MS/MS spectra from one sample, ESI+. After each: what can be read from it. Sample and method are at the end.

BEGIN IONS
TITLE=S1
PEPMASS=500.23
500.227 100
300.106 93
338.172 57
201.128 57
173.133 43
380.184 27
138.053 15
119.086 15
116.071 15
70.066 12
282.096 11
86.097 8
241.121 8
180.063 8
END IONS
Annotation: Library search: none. No confident formula. Small ions: 119.086 C9H11+, 116.071 C5H10NO2+, 86.097 C5H12N+, 70.066 C4H8N+. tR 26.7 min.

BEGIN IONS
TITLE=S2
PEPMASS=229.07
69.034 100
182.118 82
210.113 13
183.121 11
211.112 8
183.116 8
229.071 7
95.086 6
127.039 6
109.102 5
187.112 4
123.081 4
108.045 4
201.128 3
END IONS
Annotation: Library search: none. No confident formula. Small ions: 127.039 C6H7O3+, 95.086 C7H11+, 69.034 C4H5O+. tR 26.8 min.

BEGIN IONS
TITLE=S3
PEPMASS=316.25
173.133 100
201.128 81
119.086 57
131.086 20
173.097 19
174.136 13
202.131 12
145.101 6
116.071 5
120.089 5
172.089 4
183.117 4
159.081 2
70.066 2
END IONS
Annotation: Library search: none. No confident formula. Small ions: 116.071 C5H10NO2+. tR 26.9 min.

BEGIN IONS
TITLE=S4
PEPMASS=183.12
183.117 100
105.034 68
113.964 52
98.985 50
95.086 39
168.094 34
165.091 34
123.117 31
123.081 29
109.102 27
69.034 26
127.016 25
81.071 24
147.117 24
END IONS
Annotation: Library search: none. No confident formula. Small ions: 123.117 C9H15+, 109.102 C8H13+, 95.086 C7H11+, 81.071 C6H9+. tR 26.7 min.

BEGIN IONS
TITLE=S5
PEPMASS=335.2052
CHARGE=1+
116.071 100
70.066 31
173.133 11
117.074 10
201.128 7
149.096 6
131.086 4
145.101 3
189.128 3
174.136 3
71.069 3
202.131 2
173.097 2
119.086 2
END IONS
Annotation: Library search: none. No confident formula. Small ions: 116.071 C5H10NO2+, 70.066 C4H8N+. Possible markers: 70.066 (proline immonium). tR 26.8 min.

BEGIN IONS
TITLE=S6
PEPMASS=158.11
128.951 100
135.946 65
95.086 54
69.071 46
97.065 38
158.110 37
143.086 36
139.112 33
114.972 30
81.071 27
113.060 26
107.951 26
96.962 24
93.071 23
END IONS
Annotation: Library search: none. No confident formula. Small ions: 143.086 C11H11+, 93.071 C7H9+. tR 26.9 min.

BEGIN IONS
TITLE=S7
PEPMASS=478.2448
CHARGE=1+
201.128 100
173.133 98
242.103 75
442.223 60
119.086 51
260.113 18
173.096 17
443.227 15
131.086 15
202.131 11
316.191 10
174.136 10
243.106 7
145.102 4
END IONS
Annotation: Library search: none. No confident formula. Small ions: 131.086 C10H11+, 119.086 C9H11+. tR 26.9 min.

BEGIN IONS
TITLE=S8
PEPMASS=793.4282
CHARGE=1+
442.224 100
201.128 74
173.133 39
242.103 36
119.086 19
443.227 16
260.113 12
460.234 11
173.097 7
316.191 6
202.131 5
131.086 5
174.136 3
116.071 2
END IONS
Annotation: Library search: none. No confident formula. Small ions: 131.086 C10H11+, 119.086 C9H11+. tR 26.7 min.

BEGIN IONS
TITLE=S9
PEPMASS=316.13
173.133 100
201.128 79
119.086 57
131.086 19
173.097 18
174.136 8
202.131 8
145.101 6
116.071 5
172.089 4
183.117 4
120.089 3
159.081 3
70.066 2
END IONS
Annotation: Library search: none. No confident formula. Small ions: 145.101 C11H13+, 131.086 C10H11+, 119.086 C9H11+. tR 26.6 min.

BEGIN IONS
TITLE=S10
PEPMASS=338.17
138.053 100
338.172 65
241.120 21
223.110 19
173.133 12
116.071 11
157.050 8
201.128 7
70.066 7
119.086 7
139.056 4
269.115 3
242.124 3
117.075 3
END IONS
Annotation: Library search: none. No confident formula. Small ions: 119.086 C9H11+, 116.071 C5H10NO2+, 70.066 C4H8N+. tR 26.7 min.

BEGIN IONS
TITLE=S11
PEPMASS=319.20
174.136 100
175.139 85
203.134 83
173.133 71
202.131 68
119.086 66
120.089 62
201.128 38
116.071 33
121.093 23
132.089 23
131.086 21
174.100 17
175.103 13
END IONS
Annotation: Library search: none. No confident formula. Small ions: 131.086 C10H11+, 119.086 C9H11+, 116.071 C5H10NO2+. tR 26.7 min.

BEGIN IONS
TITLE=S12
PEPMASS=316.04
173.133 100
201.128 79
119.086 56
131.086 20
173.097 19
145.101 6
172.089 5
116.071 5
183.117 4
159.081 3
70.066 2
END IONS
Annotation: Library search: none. No confident formula. tR 26.7 min.

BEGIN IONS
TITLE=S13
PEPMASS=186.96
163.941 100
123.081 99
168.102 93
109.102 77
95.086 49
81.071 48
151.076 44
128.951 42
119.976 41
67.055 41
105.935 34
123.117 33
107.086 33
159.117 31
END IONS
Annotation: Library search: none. No confident formula. tR 26.7 min.

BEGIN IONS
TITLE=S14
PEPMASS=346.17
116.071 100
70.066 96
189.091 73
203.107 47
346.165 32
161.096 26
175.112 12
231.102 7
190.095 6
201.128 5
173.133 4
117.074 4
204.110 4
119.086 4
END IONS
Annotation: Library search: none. No confident formula. Small ions: 116.071 C5H10NO2+, 70.066 C4H8N+. Possible markers: 70.066 (proline immonium). tR 26.6 min.

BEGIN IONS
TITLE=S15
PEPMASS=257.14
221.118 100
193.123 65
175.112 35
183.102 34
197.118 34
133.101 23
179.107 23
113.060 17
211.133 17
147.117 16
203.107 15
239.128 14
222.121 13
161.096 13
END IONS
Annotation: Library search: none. No confident formula. Small ions: 147.117 C11H15+, 133.101 C10H13+, 113.060 C6H9O2+. tR 26.8 min.

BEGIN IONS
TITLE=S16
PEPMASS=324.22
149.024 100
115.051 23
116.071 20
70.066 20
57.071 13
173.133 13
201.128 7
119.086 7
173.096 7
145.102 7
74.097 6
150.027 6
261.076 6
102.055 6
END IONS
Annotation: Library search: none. No confident formula. Small ions: 145.102 C11H13+, 119.086 C9H11+, 116.071 C5H10NO2+, 115.051 C4H7N2O2+, 102.055 C4H8NO2+, 74.097 C4H12N+, 70.066 C4H8N+, 57.071 C4H9+. Possible markers: 70.066 (proline immonium). tR 26.7 min.

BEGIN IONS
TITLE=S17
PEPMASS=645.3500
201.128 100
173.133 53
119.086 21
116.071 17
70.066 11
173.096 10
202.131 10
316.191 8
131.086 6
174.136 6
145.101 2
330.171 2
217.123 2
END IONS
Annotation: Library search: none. No confident formula. Small ions: 131.086 C10H11+, 119.086 C9H11+, 116.071 C5H10NO2+, 70.066 C4H8N+. tR 26.8 min.

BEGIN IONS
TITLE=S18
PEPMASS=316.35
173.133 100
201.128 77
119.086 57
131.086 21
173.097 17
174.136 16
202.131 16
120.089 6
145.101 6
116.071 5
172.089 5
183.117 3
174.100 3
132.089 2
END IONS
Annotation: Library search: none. No confident formula. Small ions: 116.071 C5H10NO2+. tR 26.6 min.

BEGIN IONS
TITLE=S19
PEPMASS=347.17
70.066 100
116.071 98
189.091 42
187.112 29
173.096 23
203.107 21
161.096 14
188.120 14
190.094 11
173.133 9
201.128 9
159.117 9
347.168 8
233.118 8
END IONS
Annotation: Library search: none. No confident formula. Small ions: 116.071 C5H10NO2+, 70.066 C4H8N+. Possible markers: 70.066 (proline immonium). tR 26.8 min.

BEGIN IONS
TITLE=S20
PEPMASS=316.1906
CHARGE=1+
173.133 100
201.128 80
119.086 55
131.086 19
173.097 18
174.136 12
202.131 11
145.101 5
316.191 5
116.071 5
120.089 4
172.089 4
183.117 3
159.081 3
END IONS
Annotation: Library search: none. No confident formula. Small ions: 145.101 C11H13+, 131.086 C10H11+, 119.086 C9H11+. tR 26.7 min.

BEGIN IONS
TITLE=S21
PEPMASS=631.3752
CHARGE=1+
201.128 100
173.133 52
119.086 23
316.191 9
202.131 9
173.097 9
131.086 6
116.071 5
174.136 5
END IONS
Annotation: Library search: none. No confident formula. Small ions: 131.086 C10H11+, 119.086 C9H11+. tR 26.7 min.

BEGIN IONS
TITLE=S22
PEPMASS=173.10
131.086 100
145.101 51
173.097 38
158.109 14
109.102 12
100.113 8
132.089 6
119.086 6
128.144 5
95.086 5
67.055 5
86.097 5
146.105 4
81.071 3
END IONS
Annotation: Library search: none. No confident formula. Small ions: 109.102 C8H13+, 100.113 C6H14N+, 95.086 C7H11+. tR 26.8 min.

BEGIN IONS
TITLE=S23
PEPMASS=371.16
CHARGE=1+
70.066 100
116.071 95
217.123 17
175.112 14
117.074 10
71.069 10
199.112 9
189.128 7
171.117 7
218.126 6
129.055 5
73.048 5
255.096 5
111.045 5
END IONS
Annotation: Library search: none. No confident formula. Small ions: 171.117 C13H15+, 129.055 C6H9O3+, 116.071 C5H10NO2+, 70.066 C4H8N+. Possible markers: 70.066 (proline immonium). tR 26.6 min.

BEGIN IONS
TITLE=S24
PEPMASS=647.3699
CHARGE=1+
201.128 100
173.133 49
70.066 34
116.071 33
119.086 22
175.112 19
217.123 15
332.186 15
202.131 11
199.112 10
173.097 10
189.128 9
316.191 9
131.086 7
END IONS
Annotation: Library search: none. No confident formula. Small ions: 131.086 C10H11+, 119.086 C9H11+, 116.071 C5H10NO2+, 70.066 C4H8N+. Possible markers: 70.066 (proline immonium). tR 26.8 min.

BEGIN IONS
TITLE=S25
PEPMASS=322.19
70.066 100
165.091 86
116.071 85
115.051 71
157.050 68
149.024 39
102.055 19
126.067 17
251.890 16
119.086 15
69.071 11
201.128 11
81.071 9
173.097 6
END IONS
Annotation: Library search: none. No confident formula. Small ions: 126.067 C5H8N3O+, 119.086 C9H11+, 116.071 C5H10NO2+, 115.051 C4H7N2O2+, 102.055 C4H8NO2+, 81.071 C6H9+, 70.066 C4H8N+, 69.071 C5H9+. Possible markers: 70.066 (proline immonium). tR 26.7 min.

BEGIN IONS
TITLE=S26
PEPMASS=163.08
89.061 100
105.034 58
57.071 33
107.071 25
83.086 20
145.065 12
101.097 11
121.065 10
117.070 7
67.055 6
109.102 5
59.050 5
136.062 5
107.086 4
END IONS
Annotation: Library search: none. No confident formula. Small ions: 101.097 C6H13O+, 89.061 C4H9O2+, 83.086 C6H11+. Possible markers: 89.061 (polyethylene glycol unit). tR 26.7 min.

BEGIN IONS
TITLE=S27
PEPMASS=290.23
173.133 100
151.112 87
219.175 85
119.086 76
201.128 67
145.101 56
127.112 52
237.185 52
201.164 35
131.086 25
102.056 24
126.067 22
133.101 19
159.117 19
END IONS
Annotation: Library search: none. No confident formula. tR 26.8 min.

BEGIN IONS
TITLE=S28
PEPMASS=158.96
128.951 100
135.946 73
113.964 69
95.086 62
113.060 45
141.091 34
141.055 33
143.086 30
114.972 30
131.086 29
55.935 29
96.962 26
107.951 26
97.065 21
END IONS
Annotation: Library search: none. No confident formula. tR 26.7 min.

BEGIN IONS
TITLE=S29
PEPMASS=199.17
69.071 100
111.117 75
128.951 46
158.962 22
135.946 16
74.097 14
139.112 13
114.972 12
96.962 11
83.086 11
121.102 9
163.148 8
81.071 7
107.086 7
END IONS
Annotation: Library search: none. No confident formula. Small ions: 111.117 C8H15+, 83.086 C6H11+, 81.071 C6H9+, 69.071 C5H9+. tR 26.9 min.

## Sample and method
Sample origin: Aspergillus aculeatus
MS platform: Q Exactive
Study design: Fungal artificial chromosome mass spectrometry (FAC-MS) study in which Aspergillus species extracts are used to detect metabolites from heterologously expressed biosynthetic gene clusters. Runs cover A. aculeatus, A. terreus and A. wentii, four each.
Study: FAC-MS A terreus
Keywords: FAC-MS
